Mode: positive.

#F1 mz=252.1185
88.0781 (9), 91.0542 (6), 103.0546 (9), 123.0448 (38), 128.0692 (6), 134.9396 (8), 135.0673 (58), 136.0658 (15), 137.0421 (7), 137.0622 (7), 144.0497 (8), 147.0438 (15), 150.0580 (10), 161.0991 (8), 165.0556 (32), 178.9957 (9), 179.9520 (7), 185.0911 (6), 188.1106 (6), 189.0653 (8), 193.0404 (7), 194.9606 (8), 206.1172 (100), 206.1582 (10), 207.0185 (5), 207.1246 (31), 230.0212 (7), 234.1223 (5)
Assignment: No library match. No confident formula. By mass alone: 103.0546 C8H7+. Eluted at 0.6 min.

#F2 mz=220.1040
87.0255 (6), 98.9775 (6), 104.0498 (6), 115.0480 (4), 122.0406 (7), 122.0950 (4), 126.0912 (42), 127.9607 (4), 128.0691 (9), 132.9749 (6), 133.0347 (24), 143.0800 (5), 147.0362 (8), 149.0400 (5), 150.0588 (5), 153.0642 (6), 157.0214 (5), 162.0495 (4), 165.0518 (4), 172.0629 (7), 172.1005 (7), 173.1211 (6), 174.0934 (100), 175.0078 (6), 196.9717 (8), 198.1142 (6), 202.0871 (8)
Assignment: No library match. No confident formula. By mass alone: 126.0912 C7H12NO+. Eluted at 0.7 min.

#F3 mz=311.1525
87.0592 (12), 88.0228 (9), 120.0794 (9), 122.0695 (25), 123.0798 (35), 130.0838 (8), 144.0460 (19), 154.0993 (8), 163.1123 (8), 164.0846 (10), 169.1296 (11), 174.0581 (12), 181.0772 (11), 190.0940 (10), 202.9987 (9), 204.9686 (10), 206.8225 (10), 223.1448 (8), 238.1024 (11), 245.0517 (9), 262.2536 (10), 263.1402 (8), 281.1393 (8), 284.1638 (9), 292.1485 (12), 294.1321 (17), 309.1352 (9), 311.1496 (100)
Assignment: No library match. No confident formula. Eluted at 2.1 min.

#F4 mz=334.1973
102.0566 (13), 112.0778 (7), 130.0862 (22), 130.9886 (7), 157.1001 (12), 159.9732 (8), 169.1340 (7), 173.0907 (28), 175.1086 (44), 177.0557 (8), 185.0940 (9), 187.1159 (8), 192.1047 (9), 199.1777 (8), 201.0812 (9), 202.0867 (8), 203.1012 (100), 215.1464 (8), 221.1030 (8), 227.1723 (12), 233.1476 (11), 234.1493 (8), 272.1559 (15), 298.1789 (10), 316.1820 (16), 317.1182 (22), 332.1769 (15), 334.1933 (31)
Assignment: Ion formula probably C17H29NNaO4+. Another ion of the same compound would help confirm this. Much of the strong signal is not assigned to this ion. Eluted at 2.2 min.

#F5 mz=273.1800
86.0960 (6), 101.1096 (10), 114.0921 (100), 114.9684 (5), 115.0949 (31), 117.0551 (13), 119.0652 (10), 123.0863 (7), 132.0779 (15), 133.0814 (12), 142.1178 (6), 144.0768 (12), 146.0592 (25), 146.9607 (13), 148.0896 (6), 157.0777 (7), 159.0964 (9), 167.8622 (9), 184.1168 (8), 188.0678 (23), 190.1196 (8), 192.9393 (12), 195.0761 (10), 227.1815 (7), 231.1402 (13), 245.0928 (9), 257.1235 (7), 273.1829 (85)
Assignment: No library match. No confident formula. By mass alone: 117.0551 C5H9O3+, 86.0960 C5H12N+. Eluted at 2.4 min.

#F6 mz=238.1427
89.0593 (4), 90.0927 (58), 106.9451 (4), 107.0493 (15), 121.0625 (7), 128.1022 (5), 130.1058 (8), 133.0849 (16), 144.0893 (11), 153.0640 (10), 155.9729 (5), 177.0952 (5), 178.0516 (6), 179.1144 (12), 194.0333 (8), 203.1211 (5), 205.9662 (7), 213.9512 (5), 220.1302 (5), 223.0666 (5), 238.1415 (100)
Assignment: Ion formula probably C13H20NO3+. This scan alone may not settle the call. Eluted at 2.5 min.

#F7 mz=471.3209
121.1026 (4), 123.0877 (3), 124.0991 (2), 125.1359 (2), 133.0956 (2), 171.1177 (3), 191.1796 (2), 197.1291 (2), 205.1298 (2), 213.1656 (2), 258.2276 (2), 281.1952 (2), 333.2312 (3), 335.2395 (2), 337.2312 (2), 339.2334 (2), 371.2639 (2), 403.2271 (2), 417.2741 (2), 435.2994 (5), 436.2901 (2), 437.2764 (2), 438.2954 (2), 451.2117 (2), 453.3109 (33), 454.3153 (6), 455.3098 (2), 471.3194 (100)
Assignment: Ion C28H43N2O4+, likely [M+H]+ of C28H42N2O4; structure open. Estimated probability 0.78. Eluted at 4.3 min.
Annotated peaks: 191.1796 = C14H23+; 417.2741 = C24H37N2O4+ (loss of C4H6); 435.2994 = C28H39N2O2+ (loss of 2 H2O); 437.2764 = C27H37N2O3+ (loss of CH6O); 453.3109 = C28H41N2O3+ (loss of H2O); 471.3194 = precursor

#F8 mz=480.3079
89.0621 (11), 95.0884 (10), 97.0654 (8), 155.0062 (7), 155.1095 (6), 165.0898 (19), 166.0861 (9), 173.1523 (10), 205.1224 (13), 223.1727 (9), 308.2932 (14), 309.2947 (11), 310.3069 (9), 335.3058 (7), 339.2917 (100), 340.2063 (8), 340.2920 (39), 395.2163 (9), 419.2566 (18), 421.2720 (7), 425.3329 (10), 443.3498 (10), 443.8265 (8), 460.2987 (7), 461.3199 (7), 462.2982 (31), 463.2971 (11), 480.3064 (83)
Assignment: The ion is C23H47NO7P+. Eluted at 6.0 min.

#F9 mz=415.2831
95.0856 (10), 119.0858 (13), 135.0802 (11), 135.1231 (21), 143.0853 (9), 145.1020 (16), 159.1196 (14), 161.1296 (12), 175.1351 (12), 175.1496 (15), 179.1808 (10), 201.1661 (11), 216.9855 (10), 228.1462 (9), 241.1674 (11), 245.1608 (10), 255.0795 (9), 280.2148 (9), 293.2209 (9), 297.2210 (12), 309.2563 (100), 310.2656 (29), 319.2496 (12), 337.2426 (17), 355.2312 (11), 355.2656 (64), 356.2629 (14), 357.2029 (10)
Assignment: Ion formula probably C26H39O4+. Eluted at 6.1 min.

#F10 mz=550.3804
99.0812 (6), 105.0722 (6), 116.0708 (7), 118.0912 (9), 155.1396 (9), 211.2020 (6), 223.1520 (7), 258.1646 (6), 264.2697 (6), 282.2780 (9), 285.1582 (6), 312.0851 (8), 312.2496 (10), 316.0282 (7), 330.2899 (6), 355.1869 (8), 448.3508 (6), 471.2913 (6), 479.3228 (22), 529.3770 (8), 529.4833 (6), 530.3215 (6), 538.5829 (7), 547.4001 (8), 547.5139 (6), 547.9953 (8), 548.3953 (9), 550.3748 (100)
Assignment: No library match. No confident formula. By mass alone: 116.0708 C5H10NO2+. Eluted at 9.6 min.

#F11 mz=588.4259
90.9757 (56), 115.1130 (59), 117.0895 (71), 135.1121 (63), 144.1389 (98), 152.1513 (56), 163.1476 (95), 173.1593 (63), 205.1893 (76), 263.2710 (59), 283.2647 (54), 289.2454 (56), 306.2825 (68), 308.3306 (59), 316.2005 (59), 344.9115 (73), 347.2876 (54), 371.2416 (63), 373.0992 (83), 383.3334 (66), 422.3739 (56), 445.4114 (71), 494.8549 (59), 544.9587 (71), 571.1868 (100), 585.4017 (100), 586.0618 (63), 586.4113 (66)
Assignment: Ion formula probably C35H58NO6+. Eluted at 10.5 min.

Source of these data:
Source: Homo sapiens
Mass spectrometer: maXis impact HD
Extract: 90% ethanol-water
Material: stool (fecal swab)
Method: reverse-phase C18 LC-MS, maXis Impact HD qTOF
Project: American Gut Phase 1 - Metabolomics
MassIVE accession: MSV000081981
